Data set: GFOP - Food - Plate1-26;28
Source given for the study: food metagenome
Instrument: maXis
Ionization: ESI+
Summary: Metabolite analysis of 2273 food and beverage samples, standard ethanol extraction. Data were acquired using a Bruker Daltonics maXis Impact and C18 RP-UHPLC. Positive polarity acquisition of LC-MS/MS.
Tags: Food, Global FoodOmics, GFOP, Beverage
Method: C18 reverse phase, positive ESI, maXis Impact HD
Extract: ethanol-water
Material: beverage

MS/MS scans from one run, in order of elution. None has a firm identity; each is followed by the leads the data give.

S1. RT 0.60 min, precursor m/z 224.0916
strong (>30%): 105.070 [C8H9+ (loss of C3H5NO4)] 132.081 [C9H10N+ (loss of C2H4O4)]
medium (5-30%): 103.055 [C8H7+ (loss of C3H7NO4)] 107.048 [C7H7O+ (loss of C4H7NO3)] 117.058 [C8H7N+•] 120.081 [C8H10N+ (loss of C3H4O4)] 130.066 [C9H8N+ (loss of C2H6O4)] 133.085 178.086 [C10H12NO2+ (loss of CH2O2)]
weak (<5%): 119.073
Result: Tentatively 2-(carboxymethylamino)-3-phenylpropanoic acid, O=C(O)CNC(Cc1ccccc1)C(=O)O (C11H13NO4, [M+H]+). Likely class: Carboxylic acids and derivatives. Estimated probability 0.61.
Possible structures for C11H13NO4 [M+H]+ (probability): 2-(carboxymethylamino)-3-phenylpropanoic acid, O=C(O)CNC(Cc1ccccc1)C(=O)O (0.61) | none of these (0.39)

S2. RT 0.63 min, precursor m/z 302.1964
strong (>30%): 145.050 [C6H9O4+ from *CCOC(=O)CCC(=O)O] 202.107 [C9H16NO4+ (loss of C6H12O)]
medium (5-30%): 102.092 [C5H12NO+] 162.076 [C6H12NO4+ (loss of C9H16O)] 203.111 302.197 [C15H28NO5+ (precursor)]
weak (<5%): 187.144
Result: Likely CC1(C)CC(O)CC(C)(C)N1CCOC(=O)CCC(=O)O (C15H27NO5, [M+H]+). Estimated probability 0.72.
Possible structures for C15H27NO5 [M+H]+ (probability): CC1(C)CC(O)CC(C)(C)N1CCOC(=O)CCC(=O)O (0.72) | none of these (0.28)

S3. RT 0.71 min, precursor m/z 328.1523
strong (>30%): 184.073 [C5H15NO4P+ (loss of C7H12O3)]
medium (5-30%): 86.098 104.107 [C5H14NO+] 125.000 [C2H6O4P+] 145.086 [C7H13O3+ (loss of C5H14NO4P)] 185.076 195.114 [C8H20O3P+ (loss of C4H7NO4)]
Result: Likely formula C12H26NO7P ([M+H]+, ion C12H27NO7P+). Likely class: Glycerophospholipids. Estimated probability 0.84.

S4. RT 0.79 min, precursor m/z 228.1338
strong (>30%): 85.031 113.108 [C6H13N2+ (loss of C4H5NO3)] 141.102 [C7H13N2O+ (loss of C3H5NO2)]
medium (5-30%): 86.097 [C5H12N+ (loss of C5H6N2O3)] 113.038 169.094 181.074 [C9H11NO3+•] 211.110
weak (<5%): 84.082 138.065
Result: Ion formula probably C10H18N3O3+. This ion alone may not settle the call. Estimated probability 0.58.

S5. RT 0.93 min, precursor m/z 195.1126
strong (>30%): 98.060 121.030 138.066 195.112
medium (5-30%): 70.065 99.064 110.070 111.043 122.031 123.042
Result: The ion is C10H15N2O2+. This scan alone may not settle the call.

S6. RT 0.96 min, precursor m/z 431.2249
strong (>30%): 165.091 [C10H13O2+]
medium (5-30%): 115.049 [C4H7N2O2+] 129.067 [C5H9N2O2+] 132.103 143.118 [C7H15N2O+] 166.096 172.072 [C6H10N3O3+] 186.085 189.125 198.088 [C8H12N3O3+]
Result: Likely formula C17H30N6O7 ([M+H]+, ion C17H31N6O7+). This scan alone may not settle the call. Estimated probability 0.81.
Possible structures for C17H30N6O7 [M+H]+ (probability): CC(C)CC(NC(=O)CNC(=O)CNC(=O)CNC(=O)CNC(=O)C(C)N)C(=O)O (in silico) (0.12) | none of these (0.88)

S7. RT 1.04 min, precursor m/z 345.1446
strong (>30%): 136.076 [C8H10NO+]
medium (5-30%): 85.030 91.038 [C3H7O3+] 119.050 [C8H7O+] 127.037 137.057 [C3H9N2O4+] 137.076 145.050 [C6H9O4+] 163.060 [C6H11O5+ (loss of C12H10N2)]
Result: [M+H]+ of C18H20N2O5; a weak lead is Tyr-Tyr, NC(Cc1ccc(O)cc1)C(=O)NC(Cc1ccc(O)cc1)C(=O)O or something close to it. Likely class: Carboxylic acids and derivatives. Estimated probability 0.66.
Possible structures for C18H20N2O5 [M+H]+ (probability): Tyr-Tyr, NC(Cc1ccc(O)cc1)C(=O)NC(Cc1ccc(O)cc1)C(=O)O (0.66) | none of these (0.34)

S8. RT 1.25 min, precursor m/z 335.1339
strong (>30%): 85.028 [C4H5O2+] 99.045 [C5H7O2+] 103.039 [C4H7O3+] 109.030 127.039 [C6H7O3+]
medium (5-30%): 81.033 [C5H5O+] 97.031 128.041 185.129 187.060 [C8H11O5+ (loss of C6H12O4)]
Result: Likely formula C14H22O9 ([M+H]+, ion C14H23O9+). Estimated probability 0.76.

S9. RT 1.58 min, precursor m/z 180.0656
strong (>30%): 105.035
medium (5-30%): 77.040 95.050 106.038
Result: The ion is C9H10NO3+. This scan alone may not settle the call. Much of the strong signal is not assigned to this ion.

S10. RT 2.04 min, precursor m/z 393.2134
strong (>30%): 120.080 [C8H10N+]
medium (5-30%): 86.097 [C5H12N+] 121.083 133.061 [C4H9N2O3+] 233.166 [C14H21N2O+ (loss of C5H8N2O4)] 263.100 280.130 [C13H18N3O4+ (loss of C6H11NO)]
weak (<5%): 261.160 [C15H21N2O2+ (loss of C4H8N2O3)]
Result: [M+H]+ of C19H28N4O5; a weak lead is Leu-Phe-Asn, CC(C)CC(N)C(=O)NC(Cc1ccccc1)C(=O)NC(CC(N)=O)C(=O)O or something close to it. Likely class: Polypeptides. Estimated probability 0.52.
Possible structures for C19H28N4O5 [M+H]+ (probability): Leu-Phe-Asn, CC(C)CC(N)C(=O)NC(Cc1ccccc1)C(=O)NC(CC(N)=O)C(=O)O (0.08) | Ile-Phe-Asn, CCC(C)C(N)C(=O)NC(Cc1ccccc1)C(=O)NC(CC(N)=O)C(=O)O (0.04) | none of these (0.88)

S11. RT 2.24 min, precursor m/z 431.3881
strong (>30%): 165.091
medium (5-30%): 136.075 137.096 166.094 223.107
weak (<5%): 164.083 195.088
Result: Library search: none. Tentative formulas, best first: C29H51O2+, score 0.60. Top candidate: [M+H]+ of C29H50O2. If C29H51O2+: main product ions: 165.091 C10H13O2+, 137.096 C9H13O+.

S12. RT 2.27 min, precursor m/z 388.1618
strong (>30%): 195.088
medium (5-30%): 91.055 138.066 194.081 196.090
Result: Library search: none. Formula: undetermined. By mass alone: 138.066 C6H8N3O+, 91.055 C7H7+.

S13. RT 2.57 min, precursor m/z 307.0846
strong (>30%): 131.085 [C10H11+ (loss of C2H8O7S)] 145.101 [C11H13+ (loss of CH6O7S)] 149.096 [C10H13O+ (loss of C2H6O6S)]
medium (5-30%): 105.069 [C8H9+] 107.085 [C8H11+ (loss of C4H8O7S)] 121.064 [C8H9O+ (loss of C4H10O6S)] 121.100 163.111 [C11H15O+ (loss of CH4O6S)] 191.106 209.116
Result: Ion formula probably C12H19O7S+. Estimated probability 0.55.
Possible structures for C12H18O7S [M+H]+ (probability): Sulfo jasmonate, O=C(O)CC1CCC(=O)C1CC=CCCOS(=O)(=O)O (0.23) | CC(C=CCC1C(=O)CCC1CC(=O)O)OS(=O)(=O)O (0.06) | none of these (0.71)

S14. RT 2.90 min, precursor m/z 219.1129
strong (>30%): 120.080 [C8H10N+ (loss of C4H5NO2)]
medium (5-30%): 91.052 103.054 [C8H7+ (loss of C4H8N2O2)] 113.034 [C4H5N2O2+ (loss of C8H10)] 121.085 128.058 129.067 146.095
Result: Likely formula C12H14N2O2 ([M+H]+, ion C12H15N2O2+). Likely class: Carboxylic acids and derivatives. This scan alone may not settle the call. Estimated probability 0.92.
Possible structures for C12H14N2O2 [M+H]+ (probability): Cyclo(L-Phe-Ala), CC1NC(=O)C(Cc2ccccc2)NC1=O (0.23) | none of these (0.77)

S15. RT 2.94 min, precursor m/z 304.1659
strong (>30%): 146.059 [C9H8NO+ (loss of C7H14N2O2)] 188.071 [C11H10NO2+ (loss of C5H12N2O)]
medium (5-30%): 72.083 118.064 120.082 [C8H10N+ (loss of C8H12N2O3)] 144.081 [C10H10N+ (loss of C6H12N2O3)] 147.063 159.094 189.074 205.100
Result: [M+H]+ of C16H21N3O3; a weak lead is tryptophylvaline, CC(C)C(NC(=O)C(N)Cc1c[nH]c2ccccc12)C(=O)O or something close to it. Likely class: Carboxylic acids and derivatives. This scan alone may not settle the call. Estimated probability 0.67.
Possible structures for C16H21N3O3 [M+H]+ (probability): tryptophylvaline, CC(C)C(NC(=O)C(N)Cc1c[nH]c2ccccc12)C(=O)O (0.67) | none of these (0.33)

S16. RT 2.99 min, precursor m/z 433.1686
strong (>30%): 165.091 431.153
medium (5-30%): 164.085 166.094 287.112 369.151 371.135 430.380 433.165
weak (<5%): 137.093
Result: The ion is C17H30NaO11+. This ion alone may not settle the call.

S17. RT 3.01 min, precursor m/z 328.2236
strong (>30%): 229.155 [C11H21N2O3+ (loss of C5H9NO)]
medium (5-30%): 70.067 123.044 [C7H7O2+] 169.135 230.157
weak (<5%): 72.083 124.047 163.039 [C9H7O3+ (loss of C7H23N3O)] 183.144 215.141
Result: [M+H]+ of C16H29N3O4; a weak lead is Ile-Pro-Val, CCC(C)C(N)C(=O)N1CCCC1C(=O)NC(C(=O)O)C(C)C or something close to it. Likely class: Carboxylic acids and derivatives. Estimated probability 0.52.
Possible structures for C16H29N3O4 [M+H]+ (probability): Diprotin B, CC(C)CC(NC(=O)C1CCCN1C(=O)C(N)C(C)C)C(=O)O (0.30) | CCC(C)C(NC(=O)C1CCCN1C(=O)C(N)C(C)C)C(=O)O (0.30) | Ile-Pro-Val, CCC(C)C(N)C(=O)N1CCCC1C(=O)NC(C(=O)O)C(C)C (0.06) | none of these (0.34)

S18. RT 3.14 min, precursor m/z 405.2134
strong (>30%): 159.091 [C10H11N2+] 170.061 [C11H8NO+] 258.160 [C15H20N3O+ (loss of C5H9NO4)]
medium (5-30%): 130.065 [C9H8N+] 132.081 [C9H10N+] 160.094 186.127 [C13H16N+] 187.087 [C11H11N2O+] 213.140 241.133 [C15H17N2O+ (loss of C5H12N2O4)]
Result: [M+H]+ of C20H28N4O5; a weak lead is CC(C)C(NC(=O)C(N)Cc1c[nH]c2ccccc12)C(=O)NC(C(=O)O)C(C)O or something close to it. Estimated probability 0.64.
Possible structures for C20H28N4O5 [M+H]+ (probability): CC(C)C(NC(=O)C(N)Cc1c[nH]c2ccccc12)C(=O)NC(C(=O)O)C(C)O (0.64) | none of these (0.36)

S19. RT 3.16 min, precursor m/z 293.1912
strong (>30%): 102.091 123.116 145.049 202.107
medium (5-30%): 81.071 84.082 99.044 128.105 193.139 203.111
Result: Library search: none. Formula: undetermined. By mass alone: 123.116 C9H15+, 102.091 C5H12NO+.

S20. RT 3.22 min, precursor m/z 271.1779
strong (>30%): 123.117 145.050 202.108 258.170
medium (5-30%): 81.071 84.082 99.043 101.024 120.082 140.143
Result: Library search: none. Formula: undetermined. By mass alone: 140.143 C9H18N+, 123.117 C9H15+.

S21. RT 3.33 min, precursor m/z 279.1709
strong (>30%): 120.081 [C8H10N+ (loss of C7H13NO3)]
medium (5-30%): 84.045 [C4H6NO+ (loss of C11H17NO2)] 86.097 [C5H12N+ (loss of C10H11NO3)] 103.055 [C8H7+ (loss of C7H16N2O3)] 149.062 166.085
weak (<5%): 121.082 131.050 [C9H7O+ (loss of C6H16N2O2)] 167.086 231.116
Result: [M+H]+ of C15H22N2O3; a weak lead is H-Phe-Leu-OH, CC(C)CC(NC(=O)C(N)Cc1ccccc1)C(=O)O or something close to it. Likely class: Carboxylic acids and derivatives. Estimated probability 0.53.

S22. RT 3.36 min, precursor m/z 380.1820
strong (>30%): 142.087 [C7H12NO2+] 187.108 [C8H15N2O3+ (loss of C10H11NO3)]
medium (5-30%): 72.082 120.081 [C8H10N+] 127.087 [C6H11N2O+] 166.086 [C9H12NO2+] 169.098 [C8H13N2O2+] 188.112
Result: [M+H]+ of C18H25N3O6; a weak lead is Asp-Val-Phe, CC(C)C(NC(=O)C(N)CC(=O)O)C(=O)NC(Cc1ccccc1)C(=O)O or something close to it. Likely class: Polypeptides. Estimated probability 0.70.
Possible structures for C18H25N3O6 [M+H]+ (probability): Asp-Val-Phe, CC(C)C(NC(=O)C(N)CC(=O)O)C(=O)NC(Cc1ccccc1)C(=O)O (0.70) | none of these (0.30)

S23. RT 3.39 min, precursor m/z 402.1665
strong (>30%): 191.069 250.119 [C12H16N3O3+ (loss of C8H8O3)] 402.166 [C20H24N3O6+ (precursor)]
medium (5-30%): 123.046 151.038 190.087 [C11H12NO2+] 192.075 208.096 [C11H14NO3+ (loss of C9H10N2O3)] 233.092 [C12H13N2O3+ (loss of C8H11NO3)] 251.121
Result: Likely formula C20H23N3O6 ([M+H]+, ion C20H24N3O6+). Estimated probability 0.78.

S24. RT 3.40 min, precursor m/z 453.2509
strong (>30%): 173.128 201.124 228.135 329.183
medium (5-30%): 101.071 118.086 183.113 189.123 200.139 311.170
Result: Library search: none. Formula: undetermined. By mass alone: 118.086 C5H12NO2+, 101.071 C4H9N2O+.

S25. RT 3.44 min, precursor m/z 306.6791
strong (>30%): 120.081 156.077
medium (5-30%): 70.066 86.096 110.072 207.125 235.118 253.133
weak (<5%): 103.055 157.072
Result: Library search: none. Formula: undetermined. By mass alone: 86.096 C5H12N+, 70.066 C4H8N+.

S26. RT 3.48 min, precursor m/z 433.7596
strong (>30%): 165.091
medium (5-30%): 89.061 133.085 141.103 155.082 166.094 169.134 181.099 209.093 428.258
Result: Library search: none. Formula: undetermined. By mass alone: 169.134 C9H17N2O+, 165.091 C10H13O2+, 155.082 C7H11N2O2+, 141.103 C7H13N2O+.

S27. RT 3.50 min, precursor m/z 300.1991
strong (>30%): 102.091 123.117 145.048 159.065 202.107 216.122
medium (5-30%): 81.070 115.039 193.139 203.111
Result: Reads as magnesium adduct ion (MgC12H31NO4Na+). Estimated probability 0.56.

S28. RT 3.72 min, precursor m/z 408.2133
strong (>30%): 86.097 [C5H12N+] 120.081 [C8H10N+] 166.087 [C9H12NO2+] 215.139 [C10H19N2O3+ (loss of C10H11NO3)] 231.113 [C13H15N2O2+ (loss of C7H15NO4)] 277.118 [C14H17N2O4+ (loss of C6H13NO2)]
medium (5-30%): 102.056 216.144 243.135 278.121
Result: Likely formula C20H29N3O6 ([M+H]+, ion C20H30N3O6+). Estimated probability 1.00.
Possible structures for C20H29N3O6 [M+H]+ (probability): Ile-Glu-Phe, CCC(C)C(N)C(=O)NC(CCC(=O)O)C(=O)NC(Cc1ccccc1)C(=O)O (0.17) | Leu-Glu-Phe, CC(C)CC(N)C(=O)NC(CCC(=O)O)C(=O)NC(Cc1ccccc1)C(=O)O (0.13) | none of these (0.70)

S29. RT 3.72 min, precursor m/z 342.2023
strong (>30%): 147.043 [C9H7O2+ (loss of C7H21N3O3)] 163.040 [C9H7O3+ (loss of C7H21N3O2)] 183.113 [C9H15N2O2+ (loss of C7H13NO3)]
medium (5-30%): 86.098 119.050 [C8H7O+] 132.102 [C6H14NO2+] 135.044 [C8H7O2+] 138.092 [C8H12NO+] 145.028 [C9H5O2+ (loss of C7H23N3O3)] 296.092
Result: Likely formula C16H27N3O5 ([M+H]+, ion C16H28N3O5+). This scan alone may not settle the call. Estimated probability 0.76.
Possible structures for C16H27N3O5 [M+H]+ (probability): CC(C)CC(NC(=O)C(NC(=O)C1CCC(=O)N1)C(C)C)C(=O)O (in silico) (0.08) | CCC(C)C(NC(=O)C(NC(=O)C1CCC(=O)N1)C(C)C)C(=O)O (in silico) (0.04) | none of these (0.88)

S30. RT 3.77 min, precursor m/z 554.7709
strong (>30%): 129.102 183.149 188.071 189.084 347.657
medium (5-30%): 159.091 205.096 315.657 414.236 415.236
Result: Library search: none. Formula: undetermined. By mass alone: 159.091 C10H11N2+, 129.102 C6H13N2O+. Often a marker: 159.091 (tryptophan immonium); isomers are possible.
